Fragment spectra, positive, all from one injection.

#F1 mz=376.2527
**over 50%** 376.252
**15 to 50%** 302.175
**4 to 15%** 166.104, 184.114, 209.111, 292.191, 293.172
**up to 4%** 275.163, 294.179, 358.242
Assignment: Losses from the precursor: H2O to 358.242. tR 0.9 min.

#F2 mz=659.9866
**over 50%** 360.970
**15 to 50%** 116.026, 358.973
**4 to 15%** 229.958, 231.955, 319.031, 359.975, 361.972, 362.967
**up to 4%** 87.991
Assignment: Likely inorganic or metal-containing ion. tR 1.9 min.

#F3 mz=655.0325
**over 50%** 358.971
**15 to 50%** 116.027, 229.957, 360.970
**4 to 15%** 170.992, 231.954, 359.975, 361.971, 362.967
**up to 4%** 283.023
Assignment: Likely inorganic or metal-containing ion. tR 2.0 min.

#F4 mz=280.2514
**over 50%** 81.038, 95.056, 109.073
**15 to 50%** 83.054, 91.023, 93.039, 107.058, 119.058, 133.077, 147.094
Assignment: Not annotated. tR 3.7 min.

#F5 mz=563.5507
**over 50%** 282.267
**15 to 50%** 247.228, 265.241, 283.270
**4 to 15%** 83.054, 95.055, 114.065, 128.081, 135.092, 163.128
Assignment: Low-mass fragments fit 128.081 C5H10N3O+. tR 4.4 min.

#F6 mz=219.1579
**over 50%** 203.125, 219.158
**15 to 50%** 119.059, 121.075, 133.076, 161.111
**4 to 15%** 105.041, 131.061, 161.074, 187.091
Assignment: No annotation. tR 4.6 min.

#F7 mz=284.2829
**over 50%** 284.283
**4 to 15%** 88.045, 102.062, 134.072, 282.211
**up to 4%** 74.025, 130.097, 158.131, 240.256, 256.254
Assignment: Unassigned. tR 5.0 min.

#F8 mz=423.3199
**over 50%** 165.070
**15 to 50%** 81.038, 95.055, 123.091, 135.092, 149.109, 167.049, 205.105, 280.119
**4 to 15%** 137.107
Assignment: Low-mass fragments fit 137.107 C8H13N2+, 135.092 C8H11N2+. tR 5.7 min.

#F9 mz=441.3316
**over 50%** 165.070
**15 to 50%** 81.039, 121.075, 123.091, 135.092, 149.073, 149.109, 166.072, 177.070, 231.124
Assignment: Low-mass fragments fit 165.070 C13H9+, 135.092 C8H11N2+, 123.091 C7H11N2+, 121.075 C7H9N2+. tR 5.8 min.

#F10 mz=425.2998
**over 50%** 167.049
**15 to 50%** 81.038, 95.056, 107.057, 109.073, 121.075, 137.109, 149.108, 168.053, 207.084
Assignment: Unassigned. tR 5.9 min.

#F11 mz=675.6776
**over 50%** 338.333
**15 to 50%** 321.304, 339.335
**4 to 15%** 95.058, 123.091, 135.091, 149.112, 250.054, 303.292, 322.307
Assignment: Low-mass fragments fit 135.091 C8H11N2+, 123.091 C7H11N2+. tR 5.9 min.

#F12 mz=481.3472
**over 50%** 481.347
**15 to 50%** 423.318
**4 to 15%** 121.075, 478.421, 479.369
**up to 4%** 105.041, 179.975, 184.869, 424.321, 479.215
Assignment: Low-mass fragments fit 121.075 C7H9N2+. tR 6.1 min.

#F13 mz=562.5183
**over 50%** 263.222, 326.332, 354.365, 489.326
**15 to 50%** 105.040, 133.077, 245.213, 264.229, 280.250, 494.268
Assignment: No confident match or formula. tR 7.1 min.

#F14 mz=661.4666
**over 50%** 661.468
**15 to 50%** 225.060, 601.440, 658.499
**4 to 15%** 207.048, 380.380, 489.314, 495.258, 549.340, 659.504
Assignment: Tentative composition C37H66NaO8+. tR 7.3 min.

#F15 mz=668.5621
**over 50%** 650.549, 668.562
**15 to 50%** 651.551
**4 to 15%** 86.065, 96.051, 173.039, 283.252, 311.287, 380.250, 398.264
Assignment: Tentative composition C43H74NO4+. A better scan would help confirm this. tR 9.0 min.

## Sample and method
Mass spectrometer: impact HD
Study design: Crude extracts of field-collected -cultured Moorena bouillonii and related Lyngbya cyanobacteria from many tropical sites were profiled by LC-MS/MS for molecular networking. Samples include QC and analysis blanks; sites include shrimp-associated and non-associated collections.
Run type: pooled QC
Dataset: Moorena bouillonii extracts
Repository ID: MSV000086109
